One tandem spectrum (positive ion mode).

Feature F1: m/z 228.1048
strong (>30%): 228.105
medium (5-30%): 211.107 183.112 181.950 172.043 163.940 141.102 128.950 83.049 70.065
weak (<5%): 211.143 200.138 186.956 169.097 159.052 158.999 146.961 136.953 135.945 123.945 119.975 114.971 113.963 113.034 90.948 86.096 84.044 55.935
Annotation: Neutral losses: C4H8 to 172.043. By mass alone: 86.096 C5H12N+, 84.044 C4H6NO+, 83.049 C5H7O+, 70.065 C4H8N+. Often a marker: 70.065 (proline immonium); isomers are possible. RT 5.7 min.

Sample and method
Species: Nicotiana benthamiana
Acquired on: Q Exactive
This injection: genotype: empty vector control
Project: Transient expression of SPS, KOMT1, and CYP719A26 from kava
Tags: PmCYP719A26, kava
Repository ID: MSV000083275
